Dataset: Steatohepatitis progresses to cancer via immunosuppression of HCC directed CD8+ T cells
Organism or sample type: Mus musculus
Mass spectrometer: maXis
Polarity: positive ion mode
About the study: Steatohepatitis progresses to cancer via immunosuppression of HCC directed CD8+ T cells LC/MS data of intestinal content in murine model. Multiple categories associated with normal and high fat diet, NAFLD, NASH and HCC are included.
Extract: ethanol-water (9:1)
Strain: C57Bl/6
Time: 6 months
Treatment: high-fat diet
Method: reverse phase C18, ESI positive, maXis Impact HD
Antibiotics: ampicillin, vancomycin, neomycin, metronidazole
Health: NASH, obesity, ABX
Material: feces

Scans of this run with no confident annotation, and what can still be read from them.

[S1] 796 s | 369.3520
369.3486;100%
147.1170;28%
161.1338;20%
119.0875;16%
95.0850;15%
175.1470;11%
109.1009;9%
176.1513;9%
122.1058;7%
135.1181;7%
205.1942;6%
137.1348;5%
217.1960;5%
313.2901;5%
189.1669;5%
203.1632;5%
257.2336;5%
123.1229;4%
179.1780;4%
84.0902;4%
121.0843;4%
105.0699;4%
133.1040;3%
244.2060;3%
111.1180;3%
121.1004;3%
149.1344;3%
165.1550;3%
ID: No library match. No confident formula. Precursor loses C4H8 to 313.2901. By mass alone: 147.1170 C11H15+, 109.1009 C8H13+, 105.0699 C8H9+, 95.0850 C7H11+.

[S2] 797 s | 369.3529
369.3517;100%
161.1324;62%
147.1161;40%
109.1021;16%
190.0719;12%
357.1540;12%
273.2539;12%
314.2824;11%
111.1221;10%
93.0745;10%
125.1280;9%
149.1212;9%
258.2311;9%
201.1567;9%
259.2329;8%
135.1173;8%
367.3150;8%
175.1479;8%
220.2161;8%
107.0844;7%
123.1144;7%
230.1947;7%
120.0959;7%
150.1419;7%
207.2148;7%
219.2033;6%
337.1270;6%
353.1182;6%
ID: Composition C27H45+; not identified further. This scan alone may not settle the call.

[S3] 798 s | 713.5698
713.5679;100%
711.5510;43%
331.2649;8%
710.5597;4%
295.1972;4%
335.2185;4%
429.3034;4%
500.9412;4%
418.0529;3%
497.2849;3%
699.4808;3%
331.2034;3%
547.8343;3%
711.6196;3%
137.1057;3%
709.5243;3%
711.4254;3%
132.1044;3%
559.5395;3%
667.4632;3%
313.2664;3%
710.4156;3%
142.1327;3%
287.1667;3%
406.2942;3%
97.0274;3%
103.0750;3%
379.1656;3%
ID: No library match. No confident formula. By mass alone: 103.0750 C5H11O2+.

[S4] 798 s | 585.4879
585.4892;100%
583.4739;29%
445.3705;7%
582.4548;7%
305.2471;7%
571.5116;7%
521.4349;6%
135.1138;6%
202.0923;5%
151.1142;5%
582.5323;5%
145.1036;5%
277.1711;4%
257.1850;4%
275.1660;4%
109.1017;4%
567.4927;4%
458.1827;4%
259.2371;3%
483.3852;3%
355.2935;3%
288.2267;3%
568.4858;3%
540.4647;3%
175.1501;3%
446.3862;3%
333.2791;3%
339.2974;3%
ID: Ion formula probably C38H65O4+.

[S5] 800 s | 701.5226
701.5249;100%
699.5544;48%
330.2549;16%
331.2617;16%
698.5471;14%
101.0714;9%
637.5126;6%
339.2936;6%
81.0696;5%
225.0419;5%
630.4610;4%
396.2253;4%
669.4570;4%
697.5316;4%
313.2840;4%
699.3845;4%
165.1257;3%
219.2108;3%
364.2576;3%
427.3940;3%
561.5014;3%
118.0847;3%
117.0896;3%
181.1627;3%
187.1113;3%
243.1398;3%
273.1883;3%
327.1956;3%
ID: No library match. No confident formula. By mass alone: 101.0714 C4H9N2O+, 81.0696 C6H9+.

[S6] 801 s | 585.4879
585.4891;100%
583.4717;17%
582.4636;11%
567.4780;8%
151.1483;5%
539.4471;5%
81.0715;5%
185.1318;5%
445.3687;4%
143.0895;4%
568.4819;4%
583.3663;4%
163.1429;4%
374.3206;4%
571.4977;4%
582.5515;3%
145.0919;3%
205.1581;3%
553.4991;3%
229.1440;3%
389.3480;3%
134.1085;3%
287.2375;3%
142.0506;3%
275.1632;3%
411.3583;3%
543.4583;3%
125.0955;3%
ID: Ion formula probably C38H65O4+.

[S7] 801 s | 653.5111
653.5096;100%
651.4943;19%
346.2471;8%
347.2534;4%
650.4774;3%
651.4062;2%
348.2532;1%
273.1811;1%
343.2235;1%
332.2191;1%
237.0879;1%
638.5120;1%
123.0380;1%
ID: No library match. Ranked ion formulas (unconfirmed): C37H69N2O7+ 0.11.

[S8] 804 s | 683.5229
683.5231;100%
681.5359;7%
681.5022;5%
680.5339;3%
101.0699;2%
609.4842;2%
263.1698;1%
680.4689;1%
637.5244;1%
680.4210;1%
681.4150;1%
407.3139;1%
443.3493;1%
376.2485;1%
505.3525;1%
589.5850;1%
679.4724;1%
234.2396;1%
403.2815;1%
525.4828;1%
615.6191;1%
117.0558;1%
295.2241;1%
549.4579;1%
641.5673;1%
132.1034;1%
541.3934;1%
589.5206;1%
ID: Ion formula probably C43H71O6+. This scan alone may not settle the call.

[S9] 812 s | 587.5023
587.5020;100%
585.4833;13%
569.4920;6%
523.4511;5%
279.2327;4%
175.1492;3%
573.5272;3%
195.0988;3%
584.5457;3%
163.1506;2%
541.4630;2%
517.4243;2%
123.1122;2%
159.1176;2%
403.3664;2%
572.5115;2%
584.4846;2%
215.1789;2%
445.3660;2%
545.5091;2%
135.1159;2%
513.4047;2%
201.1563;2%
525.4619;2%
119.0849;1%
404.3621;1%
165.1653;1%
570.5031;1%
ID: Ion formula probably C38H67O4+. This scan alone may not settle the call.

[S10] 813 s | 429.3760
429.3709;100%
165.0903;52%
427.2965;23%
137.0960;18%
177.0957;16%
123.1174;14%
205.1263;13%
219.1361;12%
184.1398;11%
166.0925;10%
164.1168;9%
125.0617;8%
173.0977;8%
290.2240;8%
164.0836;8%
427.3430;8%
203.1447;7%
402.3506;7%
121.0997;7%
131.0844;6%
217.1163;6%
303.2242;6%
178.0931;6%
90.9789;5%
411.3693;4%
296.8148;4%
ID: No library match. No confident formula. By mass alone: 137.0960 C9H13O+, 123.1174 C9H15+.

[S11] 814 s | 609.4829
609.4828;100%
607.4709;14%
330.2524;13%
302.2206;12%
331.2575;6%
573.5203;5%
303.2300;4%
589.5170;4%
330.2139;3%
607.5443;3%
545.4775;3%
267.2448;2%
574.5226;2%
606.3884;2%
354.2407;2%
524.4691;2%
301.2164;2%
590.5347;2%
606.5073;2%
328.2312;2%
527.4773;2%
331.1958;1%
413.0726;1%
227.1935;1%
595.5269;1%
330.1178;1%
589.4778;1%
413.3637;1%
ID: Ion formula probably C38H66NaO4+. This ion alone may not settle the call.

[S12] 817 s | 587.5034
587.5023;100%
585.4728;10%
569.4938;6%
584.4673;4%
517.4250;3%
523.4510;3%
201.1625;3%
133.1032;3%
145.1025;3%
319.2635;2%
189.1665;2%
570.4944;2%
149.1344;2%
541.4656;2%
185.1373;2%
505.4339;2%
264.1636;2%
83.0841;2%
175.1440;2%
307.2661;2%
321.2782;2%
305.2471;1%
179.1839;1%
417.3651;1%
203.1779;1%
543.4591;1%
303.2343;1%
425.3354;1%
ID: Ion formula probably C38H67O4+.

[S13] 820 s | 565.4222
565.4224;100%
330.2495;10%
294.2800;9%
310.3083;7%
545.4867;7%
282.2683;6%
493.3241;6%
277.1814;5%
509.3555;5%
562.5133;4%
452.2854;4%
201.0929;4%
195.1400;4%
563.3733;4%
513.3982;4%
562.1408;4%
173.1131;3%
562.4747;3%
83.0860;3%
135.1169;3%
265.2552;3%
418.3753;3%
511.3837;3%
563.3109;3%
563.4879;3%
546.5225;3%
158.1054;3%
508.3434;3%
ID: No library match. No confident formula. By mass alone: 135.1169 C10H15+, 83.0860 C6H11+.

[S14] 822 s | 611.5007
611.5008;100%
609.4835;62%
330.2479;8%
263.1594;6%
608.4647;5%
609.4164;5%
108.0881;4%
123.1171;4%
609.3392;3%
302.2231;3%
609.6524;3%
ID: Ion formula probably C40H67O4+. This scan alone may not settle the call.

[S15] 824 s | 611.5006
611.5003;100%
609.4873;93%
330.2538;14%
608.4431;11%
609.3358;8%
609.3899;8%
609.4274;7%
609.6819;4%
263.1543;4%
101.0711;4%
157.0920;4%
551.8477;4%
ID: Ion formula probably C40H67O4+. This scan alone may not settle the call.

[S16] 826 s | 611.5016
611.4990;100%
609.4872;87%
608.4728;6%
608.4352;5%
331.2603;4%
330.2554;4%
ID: Ion formula probably C38H68NaO4+.

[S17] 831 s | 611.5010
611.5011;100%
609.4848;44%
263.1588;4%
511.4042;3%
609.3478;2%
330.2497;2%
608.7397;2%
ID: Ion formula probably C40H67O4+. This scan alone may not settle the call.

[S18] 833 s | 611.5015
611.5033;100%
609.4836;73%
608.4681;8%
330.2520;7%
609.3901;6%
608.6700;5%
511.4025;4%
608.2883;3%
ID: Ion formula probably C38H68NaO4+.

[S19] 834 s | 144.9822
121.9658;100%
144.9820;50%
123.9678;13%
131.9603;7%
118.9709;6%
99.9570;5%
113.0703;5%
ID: Likely inorganic or metal-containing ion.
